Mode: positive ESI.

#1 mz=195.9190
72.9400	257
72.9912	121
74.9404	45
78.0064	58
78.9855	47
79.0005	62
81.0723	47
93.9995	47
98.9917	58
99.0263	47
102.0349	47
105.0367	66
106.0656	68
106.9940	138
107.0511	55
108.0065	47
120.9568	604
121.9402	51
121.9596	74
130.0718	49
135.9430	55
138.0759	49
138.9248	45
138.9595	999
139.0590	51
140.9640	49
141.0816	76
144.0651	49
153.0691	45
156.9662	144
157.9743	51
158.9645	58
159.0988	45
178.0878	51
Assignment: Likely inorganic or metal-containing ion. This scan alone may not settle the call. (p = 0.78). Elutes at 3.4 min.

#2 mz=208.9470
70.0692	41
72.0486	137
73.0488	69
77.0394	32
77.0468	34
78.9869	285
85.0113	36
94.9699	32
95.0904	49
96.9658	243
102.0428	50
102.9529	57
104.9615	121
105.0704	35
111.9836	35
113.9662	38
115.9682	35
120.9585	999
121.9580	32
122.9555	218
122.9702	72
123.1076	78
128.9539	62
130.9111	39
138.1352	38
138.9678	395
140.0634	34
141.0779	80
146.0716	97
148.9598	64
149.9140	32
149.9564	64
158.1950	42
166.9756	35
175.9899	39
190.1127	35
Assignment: No formula scored well. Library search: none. Elutes at 3.2 min.

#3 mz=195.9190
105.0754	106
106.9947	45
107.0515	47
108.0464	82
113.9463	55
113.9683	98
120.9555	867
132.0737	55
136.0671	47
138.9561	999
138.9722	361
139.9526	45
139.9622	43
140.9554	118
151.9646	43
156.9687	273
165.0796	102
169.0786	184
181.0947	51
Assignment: Likely inorganic or metal-containing ion. (p = 0.80). Elutes at 3.2 min.

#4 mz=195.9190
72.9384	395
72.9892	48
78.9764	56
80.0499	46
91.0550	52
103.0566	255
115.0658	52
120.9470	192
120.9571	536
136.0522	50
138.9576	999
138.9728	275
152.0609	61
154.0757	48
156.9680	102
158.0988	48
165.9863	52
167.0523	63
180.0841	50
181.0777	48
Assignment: Likely inorganic or metal-containing ion. This scan alone may not settle the call. (p = 0.78). Elutes at 3.4 min.

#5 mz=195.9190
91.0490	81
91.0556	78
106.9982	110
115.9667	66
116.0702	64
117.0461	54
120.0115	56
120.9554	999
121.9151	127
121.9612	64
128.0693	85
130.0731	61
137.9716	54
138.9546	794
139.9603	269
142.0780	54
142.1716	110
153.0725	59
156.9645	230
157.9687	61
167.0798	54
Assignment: Likely inorganic or metal-containing ion. This scan alone may not settle the call. (p = 0.78). Elutes at 3.3 min.

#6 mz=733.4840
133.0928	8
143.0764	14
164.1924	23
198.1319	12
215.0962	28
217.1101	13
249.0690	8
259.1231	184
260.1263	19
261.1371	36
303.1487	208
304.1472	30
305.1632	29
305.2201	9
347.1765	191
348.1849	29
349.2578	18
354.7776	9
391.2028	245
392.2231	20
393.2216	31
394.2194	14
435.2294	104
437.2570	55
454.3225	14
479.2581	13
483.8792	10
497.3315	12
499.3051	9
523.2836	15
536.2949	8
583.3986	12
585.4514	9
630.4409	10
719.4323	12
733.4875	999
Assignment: Candidate ion formulas, none certain: C44H65N2O7+, score 0.09. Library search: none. Elutes at 3.3 min.

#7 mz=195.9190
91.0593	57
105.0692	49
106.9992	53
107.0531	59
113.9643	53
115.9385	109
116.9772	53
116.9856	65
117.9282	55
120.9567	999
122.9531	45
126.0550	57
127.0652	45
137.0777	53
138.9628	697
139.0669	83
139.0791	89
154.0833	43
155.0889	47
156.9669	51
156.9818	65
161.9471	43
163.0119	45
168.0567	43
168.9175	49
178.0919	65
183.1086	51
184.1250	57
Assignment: Likely inorganic or metal-containing ion. This scan alone may not settle the call. (p = 0.78). Elutes at 3.3 min.

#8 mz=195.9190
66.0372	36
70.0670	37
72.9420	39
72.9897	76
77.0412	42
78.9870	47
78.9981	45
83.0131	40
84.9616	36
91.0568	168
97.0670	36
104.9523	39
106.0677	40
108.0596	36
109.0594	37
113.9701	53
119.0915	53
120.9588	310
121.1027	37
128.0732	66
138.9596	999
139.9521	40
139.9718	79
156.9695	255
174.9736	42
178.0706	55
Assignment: Likely inorganic or metal-containing ion. This scan alone may not settle the call. (p = 0.78). Elutes at 3.3 min.

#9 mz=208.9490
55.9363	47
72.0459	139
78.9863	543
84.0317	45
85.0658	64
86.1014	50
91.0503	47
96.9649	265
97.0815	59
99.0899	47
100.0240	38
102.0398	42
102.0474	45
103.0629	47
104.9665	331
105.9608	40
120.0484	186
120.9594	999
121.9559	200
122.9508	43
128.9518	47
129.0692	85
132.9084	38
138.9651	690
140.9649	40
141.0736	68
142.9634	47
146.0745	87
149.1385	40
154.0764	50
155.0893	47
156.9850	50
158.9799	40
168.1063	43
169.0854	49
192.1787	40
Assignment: Likely inorganic or metal-containing ion. (p = 0.80). Elutes at 3.4 min.

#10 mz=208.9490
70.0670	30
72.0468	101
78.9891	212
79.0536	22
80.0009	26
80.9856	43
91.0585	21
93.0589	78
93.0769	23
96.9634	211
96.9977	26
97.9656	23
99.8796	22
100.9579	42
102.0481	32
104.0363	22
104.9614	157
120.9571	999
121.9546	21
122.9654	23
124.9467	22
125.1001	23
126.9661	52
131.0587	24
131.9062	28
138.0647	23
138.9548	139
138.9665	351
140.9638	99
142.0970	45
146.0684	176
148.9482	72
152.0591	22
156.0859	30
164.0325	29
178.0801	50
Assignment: Likely inorganic or metal-containing ion. (p = 0.80). Elutes at 3.4 min.

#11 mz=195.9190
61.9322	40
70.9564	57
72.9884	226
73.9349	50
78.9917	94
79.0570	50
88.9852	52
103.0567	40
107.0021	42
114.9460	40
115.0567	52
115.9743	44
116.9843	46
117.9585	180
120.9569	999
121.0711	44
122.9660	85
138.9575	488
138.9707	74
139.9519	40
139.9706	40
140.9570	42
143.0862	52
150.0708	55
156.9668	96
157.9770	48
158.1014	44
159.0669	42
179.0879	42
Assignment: Likely inorganic or metal-containing ion. (p = 0.65). Elutes at 3.3 min.

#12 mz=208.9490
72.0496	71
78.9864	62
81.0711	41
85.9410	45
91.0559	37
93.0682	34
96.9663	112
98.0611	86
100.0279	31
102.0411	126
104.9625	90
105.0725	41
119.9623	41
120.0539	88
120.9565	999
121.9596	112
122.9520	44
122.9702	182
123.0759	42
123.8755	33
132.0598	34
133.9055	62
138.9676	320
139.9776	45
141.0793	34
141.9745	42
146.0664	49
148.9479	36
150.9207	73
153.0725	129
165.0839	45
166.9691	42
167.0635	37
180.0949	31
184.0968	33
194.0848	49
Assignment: Likely inorganic or metal-containing ion. This scan alone may not settle the call. (p = 0.78). Elutes at 3.4 min.

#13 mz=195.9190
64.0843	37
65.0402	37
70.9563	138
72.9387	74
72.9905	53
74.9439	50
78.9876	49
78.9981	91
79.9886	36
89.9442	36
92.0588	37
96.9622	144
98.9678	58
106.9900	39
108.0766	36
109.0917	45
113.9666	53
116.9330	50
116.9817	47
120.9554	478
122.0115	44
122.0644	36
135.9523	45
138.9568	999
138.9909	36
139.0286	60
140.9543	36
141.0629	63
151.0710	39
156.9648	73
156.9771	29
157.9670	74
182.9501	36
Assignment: Likely inorganic or metal-containing ion. (p = 0.65). Elutes at 3.4 min.

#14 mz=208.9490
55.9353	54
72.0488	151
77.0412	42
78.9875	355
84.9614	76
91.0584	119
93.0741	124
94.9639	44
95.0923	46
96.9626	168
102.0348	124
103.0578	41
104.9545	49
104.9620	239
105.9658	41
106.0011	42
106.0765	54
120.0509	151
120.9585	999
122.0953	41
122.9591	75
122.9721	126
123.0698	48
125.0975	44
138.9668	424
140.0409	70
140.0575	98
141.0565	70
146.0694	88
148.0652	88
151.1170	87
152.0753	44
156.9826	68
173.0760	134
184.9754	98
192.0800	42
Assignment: Likely inorganic or metal-containing ion. This scan alone may not settle the call. (p = 0.78). Elutes at 3.3 min.

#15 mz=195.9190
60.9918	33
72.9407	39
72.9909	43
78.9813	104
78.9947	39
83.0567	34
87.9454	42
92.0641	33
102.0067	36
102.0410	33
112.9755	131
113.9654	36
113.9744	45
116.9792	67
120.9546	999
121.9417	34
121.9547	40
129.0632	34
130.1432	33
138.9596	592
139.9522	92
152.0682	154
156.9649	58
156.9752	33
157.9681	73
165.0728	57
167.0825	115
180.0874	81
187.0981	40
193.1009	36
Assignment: Likely inorganic or metal-containing ion. This scan alone may not settle the call. (p = 0.78). Elutes at 3.3 min.

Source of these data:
Species: Rhizoctonia solani
Instrument: Xevo G2 Q-Tof
Preparation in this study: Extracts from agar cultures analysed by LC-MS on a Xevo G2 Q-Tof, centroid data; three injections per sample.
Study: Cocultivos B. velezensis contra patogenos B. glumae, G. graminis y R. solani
